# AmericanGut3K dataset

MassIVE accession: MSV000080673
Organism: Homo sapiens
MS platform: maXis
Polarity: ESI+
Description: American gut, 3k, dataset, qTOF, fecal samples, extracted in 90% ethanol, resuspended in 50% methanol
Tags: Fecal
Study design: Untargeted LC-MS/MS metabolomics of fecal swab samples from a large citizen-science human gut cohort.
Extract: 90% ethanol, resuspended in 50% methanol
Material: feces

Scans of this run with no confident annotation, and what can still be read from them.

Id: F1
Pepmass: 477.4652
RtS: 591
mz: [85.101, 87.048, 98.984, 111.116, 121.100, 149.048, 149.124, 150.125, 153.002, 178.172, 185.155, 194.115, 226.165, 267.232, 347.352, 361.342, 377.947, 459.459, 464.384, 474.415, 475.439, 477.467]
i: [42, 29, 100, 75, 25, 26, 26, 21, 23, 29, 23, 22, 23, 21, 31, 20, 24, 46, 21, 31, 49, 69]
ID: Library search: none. No formula scored well. Small ions: 85.101 C6H13+.

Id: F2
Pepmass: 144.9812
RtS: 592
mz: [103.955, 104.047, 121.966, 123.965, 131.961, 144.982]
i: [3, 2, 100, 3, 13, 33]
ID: Likely inorganic or metal-containing ion.

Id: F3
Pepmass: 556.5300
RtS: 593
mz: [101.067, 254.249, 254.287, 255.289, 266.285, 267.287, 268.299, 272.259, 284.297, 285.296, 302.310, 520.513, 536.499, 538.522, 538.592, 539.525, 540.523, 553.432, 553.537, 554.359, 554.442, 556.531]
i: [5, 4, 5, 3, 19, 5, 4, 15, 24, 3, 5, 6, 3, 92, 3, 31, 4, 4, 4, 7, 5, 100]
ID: The ion is C34H70NO4+. A better scan would help confirm this.

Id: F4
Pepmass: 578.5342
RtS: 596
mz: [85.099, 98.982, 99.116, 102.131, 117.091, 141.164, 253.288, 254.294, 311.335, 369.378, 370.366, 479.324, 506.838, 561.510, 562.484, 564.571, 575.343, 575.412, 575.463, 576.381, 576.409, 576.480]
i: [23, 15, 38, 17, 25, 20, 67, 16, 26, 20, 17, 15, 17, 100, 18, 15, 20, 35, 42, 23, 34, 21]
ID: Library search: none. No formula scored well. Small ions: 141.164 C10H21+, 117.091 C6H13O2+.

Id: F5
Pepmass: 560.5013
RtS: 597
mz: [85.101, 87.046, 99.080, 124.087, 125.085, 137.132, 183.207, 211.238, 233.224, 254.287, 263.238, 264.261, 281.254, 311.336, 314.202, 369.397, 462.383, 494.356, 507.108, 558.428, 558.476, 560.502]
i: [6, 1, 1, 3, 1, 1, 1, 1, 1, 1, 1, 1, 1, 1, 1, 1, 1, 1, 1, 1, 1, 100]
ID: The ion is C34H67NNaO3+. This ion alone may not settle the call.

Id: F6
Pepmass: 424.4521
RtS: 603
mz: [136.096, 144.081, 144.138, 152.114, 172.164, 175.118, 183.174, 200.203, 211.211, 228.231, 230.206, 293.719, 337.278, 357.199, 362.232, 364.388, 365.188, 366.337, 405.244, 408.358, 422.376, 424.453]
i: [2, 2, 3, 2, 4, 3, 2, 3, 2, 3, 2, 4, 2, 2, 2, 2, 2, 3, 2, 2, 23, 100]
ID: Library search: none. No formula scored well. Small ions: 144.138 C8H18NO+, 136.096 C5H14NO3+.

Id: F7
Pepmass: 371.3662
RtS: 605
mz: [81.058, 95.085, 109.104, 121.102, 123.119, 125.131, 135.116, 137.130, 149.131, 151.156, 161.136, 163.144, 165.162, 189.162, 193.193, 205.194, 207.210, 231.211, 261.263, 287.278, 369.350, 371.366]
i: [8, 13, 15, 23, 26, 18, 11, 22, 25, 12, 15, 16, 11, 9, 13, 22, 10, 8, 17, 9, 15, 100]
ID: Ion formula probably C27H47+. A better scan would help confirm this.

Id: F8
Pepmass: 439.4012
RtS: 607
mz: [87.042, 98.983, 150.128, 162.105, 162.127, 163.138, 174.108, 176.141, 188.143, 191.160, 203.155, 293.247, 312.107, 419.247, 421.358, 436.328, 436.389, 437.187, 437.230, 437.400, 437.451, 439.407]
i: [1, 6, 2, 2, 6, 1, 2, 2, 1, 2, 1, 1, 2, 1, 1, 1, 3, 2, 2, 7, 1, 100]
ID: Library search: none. No formula scored well. Small ions: 162.127 C11H16N+, 150.128 C10H16N+.

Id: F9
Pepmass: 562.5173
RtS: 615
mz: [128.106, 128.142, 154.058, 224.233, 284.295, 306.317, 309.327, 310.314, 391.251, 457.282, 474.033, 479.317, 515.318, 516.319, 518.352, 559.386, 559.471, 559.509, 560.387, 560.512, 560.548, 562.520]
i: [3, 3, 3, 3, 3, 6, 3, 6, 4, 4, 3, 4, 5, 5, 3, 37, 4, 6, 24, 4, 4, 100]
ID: Ion formula probably C36H68NO3+. A better scan would help confirm this.

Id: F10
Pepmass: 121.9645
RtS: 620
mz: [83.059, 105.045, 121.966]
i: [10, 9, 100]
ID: Likely inorganic or metal-containing ion. A better scan would help confirm this.

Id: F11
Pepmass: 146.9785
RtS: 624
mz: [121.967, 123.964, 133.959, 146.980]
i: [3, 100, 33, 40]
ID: Likely inorganic or metal-containing ion.

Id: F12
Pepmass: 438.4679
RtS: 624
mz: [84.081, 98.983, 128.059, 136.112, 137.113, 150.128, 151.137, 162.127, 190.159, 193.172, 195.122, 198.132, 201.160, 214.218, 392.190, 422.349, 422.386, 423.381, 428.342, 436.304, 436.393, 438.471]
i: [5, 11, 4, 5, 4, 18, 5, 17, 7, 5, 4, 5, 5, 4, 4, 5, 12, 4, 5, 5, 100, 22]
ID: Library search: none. No formula scored well. Small ions: 162.127 C11H16N+, 136.112 C9H14N+.

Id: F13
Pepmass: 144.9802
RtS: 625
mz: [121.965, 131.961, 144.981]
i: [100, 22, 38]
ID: Likely inorganic or metal-containing ion. A better scan would help confirm this.

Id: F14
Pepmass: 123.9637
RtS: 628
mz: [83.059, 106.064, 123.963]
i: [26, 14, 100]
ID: Likely inorganic or metal-containing ion. A better scan would help confirm this.
